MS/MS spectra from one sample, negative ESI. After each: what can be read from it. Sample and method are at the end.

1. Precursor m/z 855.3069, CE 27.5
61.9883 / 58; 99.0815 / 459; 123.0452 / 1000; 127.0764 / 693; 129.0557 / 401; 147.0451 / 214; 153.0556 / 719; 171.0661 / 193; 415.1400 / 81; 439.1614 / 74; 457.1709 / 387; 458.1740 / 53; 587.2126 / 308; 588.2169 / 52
Small ions: 129.0557 C6H9O3-, 127.0764 C7H11O2-, 123.0452 C7H7O2-, 99.0815 C6H11O-.

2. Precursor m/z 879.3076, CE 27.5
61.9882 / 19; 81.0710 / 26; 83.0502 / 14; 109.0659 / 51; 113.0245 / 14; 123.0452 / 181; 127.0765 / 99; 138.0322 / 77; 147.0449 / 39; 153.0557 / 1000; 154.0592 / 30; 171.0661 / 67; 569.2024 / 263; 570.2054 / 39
Small ions: 153.0557 C8H9O3-, 127.0765 C7H11O2-, 123.0452 C7H7O2-, 109.0659 C7H9O-.

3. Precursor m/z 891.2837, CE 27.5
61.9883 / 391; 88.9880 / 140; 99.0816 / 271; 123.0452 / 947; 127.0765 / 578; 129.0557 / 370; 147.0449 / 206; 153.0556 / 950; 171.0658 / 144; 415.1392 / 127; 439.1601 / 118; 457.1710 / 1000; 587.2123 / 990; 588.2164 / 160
Small ions: 129.0557 C6H9O3-, 127.0765 C7H11O2-, 123.0452 C7H7O2-, 99.0816 C6H11O-.

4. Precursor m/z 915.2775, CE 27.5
71.0137 / 27; 95.0503 / 18; 99.0815 / 240 <C6H11O->; 101.0243 / 18; 123.0452 / 594 <C7H7O2->; 124.0484 / 18; 127.0765 / 337 <C7H11O2->; 129.0557 / 260 <C6H9O3->; 153.0556 / 254 <C8H9O3->; 161.0457 / 32; 171.0662 / 53 <C8H11O4->; 285.0979 / 53 <C13H17O7->; 457.1711 / 1000; 458.1749 / 90
Likely formula C40H52O24 ([M-H]-, ion C40H51O24-). Likely class: Organooxygen compounds. Confidence 0.71.

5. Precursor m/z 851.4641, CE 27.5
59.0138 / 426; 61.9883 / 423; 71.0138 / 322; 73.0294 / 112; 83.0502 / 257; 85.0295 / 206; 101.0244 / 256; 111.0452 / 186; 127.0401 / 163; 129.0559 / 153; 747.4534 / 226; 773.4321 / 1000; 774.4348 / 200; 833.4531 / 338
Small ions: 129.0559 C6H9O3-, 127.0401 C6H7O3-, 111.0452 C6H7O2-, 101.0244 C4H5O3-, 85.0295 C4H5O2-, 83.0502 C5H7O-, 73.0294 C3H5O2-, 71.0138 C3H3O2-, 59.0138 C2H3O2-.

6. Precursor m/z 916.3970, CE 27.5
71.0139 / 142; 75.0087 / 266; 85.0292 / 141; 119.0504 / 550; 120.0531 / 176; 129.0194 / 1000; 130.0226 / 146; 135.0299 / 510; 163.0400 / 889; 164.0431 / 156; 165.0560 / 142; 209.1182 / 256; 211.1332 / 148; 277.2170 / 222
Small ions: 75.0087 C2H3O3-, 71.0139 C3H3O2-.

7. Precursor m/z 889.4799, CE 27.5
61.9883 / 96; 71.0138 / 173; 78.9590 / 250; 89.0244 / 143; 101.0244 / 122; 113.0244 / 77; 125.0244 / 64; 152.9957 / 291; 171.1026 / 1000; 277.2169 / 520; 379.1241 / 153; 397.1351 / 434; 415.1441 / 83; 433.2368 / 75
Best ion formula, uncertain: C44H73O18-.

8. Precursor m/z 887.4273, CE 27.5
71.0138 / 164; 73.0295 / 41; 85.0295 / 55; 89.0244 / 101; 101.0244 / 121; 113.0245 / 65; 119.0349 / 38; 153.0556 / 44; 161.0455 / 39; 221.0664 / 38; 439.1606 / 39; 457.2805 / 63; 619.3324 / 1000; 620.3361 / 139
Ion formula C43H67O19-; adduct and structure open.

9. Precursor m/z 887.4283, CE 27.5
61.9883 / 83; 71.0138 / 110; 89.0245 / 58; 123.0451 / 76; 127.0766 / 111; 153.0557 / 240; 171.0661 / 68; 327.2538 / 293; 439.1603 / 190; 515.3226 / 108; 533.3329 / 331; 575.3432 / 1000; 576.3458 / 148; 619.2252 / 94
Ion formula C43H67O19-; adduct and structure open.

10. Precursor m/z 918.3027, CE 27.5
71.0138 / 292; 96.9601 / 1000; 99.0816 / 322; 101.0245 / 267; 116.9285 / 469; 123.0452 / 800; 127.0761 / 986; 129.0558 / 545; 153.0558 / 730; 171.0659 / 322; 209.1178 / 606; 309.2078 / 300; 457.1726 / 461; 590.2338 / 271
Small ions: 153.0558 C8H9O3-, 129.0558 C6H9O3-, 123.0452 C7H7O2-, 101.0245 C4H5O3-, 99.0816 C6H11O-, 71.0138 C3H3O2-.

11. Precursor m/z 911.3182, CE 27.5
71.0138 / 433 <C3H3O2->; 85.0294 / 232 <C4H5O2->; 89.0244 / 209 <C3H5O3->; 101.0244 / 288 <C4H5O3->; 113.0245 / 289 <C5H5O3->; 123.0452 / 237 <C7H7O2->; 127.0765 / 399 <C7H11O2->; 153.0556 / 808 <C8H9O3->; 161.0453 / 220 <C6H9O5->; 171.0662 / 157 <C8H11O4->; 323.0979 / 1000; 447.1504 / 381; 601.2131 / 663; 911.3165 / 136 <C42H55O22- (precursor)>
Likely formula C42H56O22 ([M-H]-, ion C42H55O22-). Confidence 0.97.

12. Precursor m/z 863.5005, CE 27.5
61.9883 / 91; 71.0138 / 165 <C3H3O2->; 89.0244 / 148 <C3H5O3->; 101.0245 / 119 <C4H5O3->; 113.0244 / 59 <C5H5O3->; 125.0244 / 57 <C6H5O3->; 209.1182 / 1000 <C12H17O3->; 210.1217 / 54; 227.1288 / 116 <C12H19O4->; 235.0817 / 49; 255.2328 / 579 <C16H31O2->; 379.1248 / 80 <C15H23O11->; 397.1348 / 395; 415.1454 / 94
Best ion formula, uncertain: C43H75O17-. Confidence 0.62.

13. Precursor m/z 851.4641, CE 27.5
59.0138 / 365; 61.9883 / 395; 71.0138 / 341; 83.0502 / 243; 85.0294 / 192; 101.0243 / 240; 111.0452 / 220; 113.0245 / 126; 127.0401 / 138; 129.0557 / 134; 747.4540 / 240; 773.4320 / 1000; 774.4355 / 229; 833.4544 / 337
Losses from the precursor: H2O to 833.4544. Small ions: 129.0557 C6H9O3-, 127.0401 C6H7O3-, 113.0245 C5H5O3-, 111.0452 C6H7O2-, 101.0243 C4H5O3-, 85.0294 C4H5O2-, 83.0502 C5H7O-, 71.0138 C3H3O2-, 59.0138 C2H3O2-.

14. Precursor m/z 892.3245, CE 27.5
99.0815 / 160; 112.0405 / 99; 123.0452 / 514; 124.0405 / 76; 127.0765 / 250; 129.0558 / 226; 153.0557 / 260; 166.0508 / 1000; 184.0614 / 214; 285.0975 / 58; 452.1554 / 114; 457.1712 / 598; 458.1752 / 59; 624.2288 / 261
Small ions: 153.0557 C8H9O3-, 129.0558 C6H9O3-, 127.0765 C7H11O2-, 124.0405 C6H6NO2-, 123.0452 C7H7O2-, 112.0405 C5H6NO2-, 99.0815 C6H11O-.

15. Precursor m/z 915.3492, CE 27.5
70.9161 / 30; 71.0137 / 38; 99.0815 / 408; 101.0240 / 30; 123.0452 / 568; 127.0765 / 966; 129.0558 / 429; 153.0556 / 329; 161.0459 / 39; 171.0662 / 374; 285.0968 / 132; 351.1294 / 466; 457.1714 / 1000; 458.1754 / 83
The ion at 457.1714 would be the monomer if this is a proton-bound dimer. Small ions: 129.0558 C6H9O3-, 127.0765 C7H11O2-, 123.0452 C7H7O2-, 99.0815 C6H11O-.

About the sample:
Organism listed for the study: Bletilla striata
Acquired on: Q Exactive
Dataset: Reference metabolome of Bletilla striata, several tissues, redundant spectra removed
